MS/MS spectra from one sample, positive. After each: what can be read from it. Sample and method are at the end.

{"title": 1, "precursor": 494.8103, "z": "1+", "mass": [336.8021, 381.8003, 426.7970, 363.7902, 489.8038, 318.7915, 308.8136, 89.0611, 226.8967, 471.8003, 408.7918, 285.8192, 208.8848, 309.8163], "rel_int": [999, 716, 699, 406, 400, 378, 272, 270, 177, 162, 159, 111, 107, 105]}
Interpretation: Likely inorganic or metal-containing ion. (p = 0.80). RT 7.3 min.

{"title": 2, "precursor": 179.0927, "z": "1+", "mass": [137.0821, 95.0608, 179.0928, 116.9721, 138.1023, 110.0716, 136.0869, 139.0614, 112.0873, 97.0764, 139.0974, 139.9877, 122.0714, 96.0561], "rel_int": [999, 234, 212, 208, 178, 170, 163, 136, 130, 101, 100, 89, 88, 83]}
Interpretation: Ion C8H11N4O+, likely [M+H]+ of C8H10N4O; structure open. (p = 0.83). RT 7.3 min.
Fragment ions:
- m/z 95.0608 C5H7N2+ (C3H4N2O lost)
- m/z 96.0561 C4H6N3+ (C4H5NO lost)
- m/z 97.0764 C5H9N2+ (C3H2N2O lost)
- m/z 110.0716 C5H8N3+ (C3H3NO lost)
- m/z 112.0873 C5H10N3+ (C3HNO lost)
- m/z 122.0714 C6H8N3+ (C2H3NO lost)
- m/z 136.0869 C7H10N3+ (HNCO lost)
- m/z 137.0821 C6H9N4+ (C2H2O lost)
- m/z 139.0614 C5H7N4O+ (C3H4 lost)
- m/z 179.0928 C8H11N4O+ (precursor)

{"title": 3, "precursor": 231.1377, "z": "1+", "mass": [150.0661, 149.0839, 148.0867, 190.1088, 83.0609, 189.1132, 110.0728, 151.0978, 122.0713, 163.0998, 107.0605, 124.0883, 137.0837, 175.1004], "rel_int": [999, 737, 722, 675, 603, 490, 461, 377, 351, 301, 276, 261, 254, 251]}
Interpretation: Low-mass fragments fit 83.0609 C4H7N2+. RT 7.3 min.

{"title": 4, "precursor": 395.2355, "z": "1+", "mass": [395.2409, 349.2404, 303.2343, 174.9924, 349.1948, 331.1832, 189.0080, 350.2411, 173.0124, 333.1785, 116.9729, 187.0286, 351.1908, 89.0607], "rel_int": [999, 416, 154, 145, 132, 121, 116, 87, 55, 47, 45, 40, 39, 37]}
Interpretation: Mass differences fit C2H6O to 349.1948. Low-mass fragments fit 89.0607 C4H9O2+. RT 7.2 min.

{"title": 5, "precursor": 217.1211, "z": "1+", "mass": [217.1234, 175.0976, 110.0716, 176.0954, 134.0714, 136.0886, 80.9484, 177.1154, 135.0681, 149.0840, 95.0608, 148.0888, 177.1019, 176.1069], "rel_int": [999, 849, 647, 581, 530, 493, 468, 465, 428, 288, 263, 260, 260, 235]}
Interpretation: Low-mass fragments fit 134.0714 C7H8N3+, 110.0716 C5H8N3+, 95.0608 C5H7N2+. Often a marker: 110.0716 (histidine immonium); isomers are possible. RT 7.5 min.

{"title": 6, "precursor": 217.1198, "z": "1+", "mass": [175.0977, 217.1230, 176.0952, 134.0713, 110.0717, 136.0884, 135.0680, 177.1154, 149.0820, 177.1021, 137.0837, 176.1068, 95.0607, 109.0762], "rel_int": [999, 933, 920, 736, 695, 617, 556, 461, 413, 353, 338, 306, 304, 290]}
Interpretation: Low-mass fragments fit 134.0713 C7H8N3+, 110.0717 C5H8N3+, 109.0762 C6H9N2+, 95.0607 C5H7N2+. Often a marker: 110.0717 (histidine immonium); isomers are possible. RT 7.2 min.

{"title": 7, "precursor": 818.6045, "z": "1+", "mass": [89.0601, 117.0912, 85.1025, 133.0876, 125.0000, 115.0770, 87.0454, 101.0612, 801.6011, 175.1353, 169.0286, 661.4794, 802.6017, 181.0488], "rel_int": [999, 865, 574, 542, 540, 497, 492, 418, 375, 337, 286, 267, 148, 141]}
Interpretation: Ion formula probably C48H85NO7P+. RT 7.3 min.

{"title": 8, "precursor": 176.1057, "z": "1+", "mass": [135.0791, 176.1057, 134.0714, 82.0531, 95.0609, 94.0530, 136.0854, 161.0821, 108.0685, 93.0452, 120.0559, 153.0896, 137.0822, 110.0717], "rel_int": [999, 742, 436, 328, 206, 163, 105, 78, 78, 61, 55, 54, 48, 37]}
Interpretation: Low-mass fragments fit 134.0714 C7H8N3+, 120.0559 C6H6N3+. RT 7.1 min.

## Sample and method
Organism or sample type: Homo sapiens
Acquired on: Q Exactive
Preparation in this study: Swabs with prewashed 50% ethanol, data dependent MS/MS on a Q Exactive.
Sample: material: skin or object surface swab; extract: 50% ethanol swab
Dataset: MS Group 4 Person 4.1 through 4.4
Accession: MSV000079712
